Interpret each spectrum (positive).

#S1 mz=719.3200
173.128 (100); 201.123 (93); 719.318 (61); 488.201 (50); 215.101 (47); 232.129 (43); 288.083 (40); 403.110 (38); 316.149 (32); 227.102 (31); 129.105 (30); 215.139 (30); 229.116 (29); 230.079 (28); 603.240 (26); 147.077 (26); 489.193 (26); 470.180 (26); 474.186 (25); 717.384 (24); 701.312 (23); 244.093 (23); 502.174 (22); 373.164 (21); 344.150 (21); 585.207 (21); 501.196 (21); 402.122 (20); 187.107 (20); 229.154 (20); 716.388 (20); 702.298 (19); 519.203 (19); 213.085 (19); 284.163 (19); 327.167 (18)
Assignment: Losses from the precursor: NH3 to 702.298, H2O to 701.312. Observed at 2.9 min.

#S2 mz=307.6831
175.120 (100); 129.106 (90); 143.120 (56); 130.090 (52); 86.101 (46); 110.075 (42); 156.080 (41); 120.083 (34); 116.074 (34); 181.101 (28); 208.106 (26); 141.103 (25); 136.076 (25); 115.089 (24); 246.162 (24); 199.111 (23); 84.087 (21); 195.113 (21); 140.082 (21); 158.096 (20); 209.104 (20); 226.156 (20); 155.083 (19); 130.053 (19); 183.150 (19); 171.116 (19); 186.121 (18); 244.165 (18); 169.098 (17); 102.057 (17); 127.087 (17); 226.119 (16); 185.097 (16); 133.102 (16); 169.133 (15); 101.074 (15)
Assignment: Not annotated. Observed at 2.6 min.

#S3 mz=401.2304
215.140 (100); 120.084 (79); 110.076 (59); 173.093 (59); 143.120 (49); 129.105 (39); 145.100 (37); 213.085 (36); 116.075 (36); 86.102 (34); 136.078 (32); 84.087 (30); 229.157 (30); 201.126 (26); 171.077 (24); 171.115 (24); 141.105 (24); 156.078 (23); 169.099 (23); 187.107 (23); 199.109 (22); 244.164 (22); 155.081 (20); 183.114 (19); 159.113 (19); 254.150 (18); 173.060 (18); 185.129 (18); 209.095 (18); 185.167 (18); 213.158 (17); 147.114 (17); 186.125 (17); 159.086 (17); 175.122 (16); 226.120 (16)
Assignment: By mass alone: 159.113 C7H15N2O2+, 155.081 C7H11N2O2+. Observed at 3.0 min.

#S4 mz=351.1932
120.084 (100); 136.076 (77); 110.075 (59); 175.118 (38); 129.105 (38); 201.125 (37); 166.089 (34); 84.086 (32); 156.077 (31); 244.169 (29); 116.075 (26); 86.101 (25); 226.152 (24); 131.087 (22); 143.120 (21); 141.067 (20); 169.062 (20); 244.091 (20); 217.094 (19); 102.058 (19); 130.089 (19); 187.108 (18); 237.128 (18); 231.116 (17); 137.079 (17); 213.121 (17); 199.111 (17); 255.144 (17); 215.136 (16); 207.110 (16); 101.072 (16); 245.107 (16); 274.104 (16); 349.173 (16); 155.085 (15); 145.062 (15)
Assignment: By mass alone: 155.085 C12H11+, 136.076 C8H10NO+. Often a marker: 136.076 (tyrosine immonium); isomers are possible. Observed at 2.5 min.

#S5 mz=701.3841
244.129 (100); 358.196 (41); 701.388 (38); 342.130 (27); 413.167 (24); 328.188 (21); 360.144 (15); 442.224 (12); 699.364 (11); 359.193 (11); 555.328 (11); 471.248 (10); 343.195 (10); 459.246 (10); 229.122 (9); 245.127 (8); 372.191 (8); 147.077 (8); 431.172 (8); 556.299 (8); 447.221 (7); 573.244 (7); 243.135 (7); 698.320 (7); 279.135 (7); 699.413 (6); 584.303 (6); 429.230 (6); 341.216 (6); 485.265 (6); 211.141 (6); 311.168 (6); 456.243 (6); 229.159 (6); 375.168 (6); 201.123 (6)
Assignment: Tentative formulas, best first: C38H52F3N4O5+ 0.23. Losses from the precursor: C6H10O4 to 555.328. By mass alone: 147.077 C5H11N2O3+. Observed at 3.1 min.

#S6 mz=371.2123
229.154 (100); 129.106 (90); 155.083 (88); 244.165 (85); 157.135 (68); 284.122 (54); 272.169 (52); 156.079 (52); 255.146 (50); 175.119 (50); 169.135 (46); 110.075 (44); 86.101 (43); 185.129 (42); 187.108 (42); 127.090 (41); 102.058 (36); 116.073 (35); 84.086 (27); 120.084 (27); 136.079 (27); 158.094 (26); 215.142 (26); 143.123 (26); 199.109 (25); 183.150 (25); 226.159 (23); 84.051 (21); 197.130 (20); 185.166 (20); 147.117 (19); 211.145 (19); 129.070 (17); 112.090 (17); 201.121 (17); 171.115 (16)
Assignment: By mass alone: 147.117 C11H15+, 129.070 C10H9+. Observed at 2.7 min.

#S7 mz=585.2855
155.083 (100); 252.134 (51) "C12H18N3O3+"; 127.089 (41); 129.106 (30); 187.108 (30) "C8H15N2O3+"; 402.159 (29); 147.080 (23) "C10H11O+"; 329.144 (20) "C12H25O10+"; 323.204 (20) "C11H27N6O5+"; 156.085 (18); 241.082 (16) "C10H13N2O5+"; 197.129 (16) "C10H17N2O2+"; 385.134 (16) "C15H21N4O8+"; 110.076 (14); 169.133 (14) "C9H17N2O+"; 212.103 (14) "C9H14N3O3+"; 244.166 (14) "C11H22N3O3+"; 244.127 (14) "C8H16N6O3+•"; 270.111 (13) "C14H14N4O2+•"; 259.093 (13); 185.131 (11); 200.137 (11); 203.107 (10) "C13H15O2+"; 230.078 (10) "C8H12N3O5+"; 343.165 (9) "C19H23N2O4+"; 253.124 (9) "C6H17N6O5+"; 286.149 (9) "C10H24NO8+"; 147.113 (9) "C6H15N2O2+"; 269.161 (8) "C12H21N4O3+"; 351.203 (8) "C17H27N4O4+"; 257.161 (8) "C11H21N4O3+"; 104.056 (8); 173.086 (8); 240.132 (8); 254.151 (8); 195.115 (8)
Assignment: Best ion formula, uncertain: C25H41N6O10+. A better scan would help confirm this. Observed at 2.6 min.
Chance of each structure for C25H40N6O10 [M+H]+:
CC(C)C(NC(=O)C1CCCN1C(=O)C1CCCN1C(=O)CN)C(=O)NC(CO)C(=O)NC(CCC(=O)O)C(=O)O (in silico) 0.12
not listed 0.88

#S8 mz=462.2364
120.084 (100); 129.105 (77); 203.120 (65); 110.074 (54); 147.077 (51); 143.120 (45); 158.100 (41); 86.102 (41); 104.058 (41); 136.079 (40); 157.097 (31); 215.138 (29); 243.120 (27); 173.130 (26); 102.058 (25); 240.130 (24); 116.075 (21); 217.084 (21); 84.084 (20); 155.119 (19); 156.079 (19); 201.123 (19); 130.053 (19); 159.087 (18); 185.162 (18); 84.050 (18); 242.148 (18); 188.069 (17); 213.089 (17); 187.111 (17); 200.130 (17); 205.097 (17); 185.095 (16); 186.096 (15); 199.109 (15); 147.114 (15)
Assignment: Unknown. Observed at 2.9 min.

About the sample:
Source: Mus musculus
Mass spectrometer: maXis 4G
Extract: methanol-water (7:3)
Material: duodenum
Treatment: glycocholic acid gavage
Project: Bile acids gavage experiment
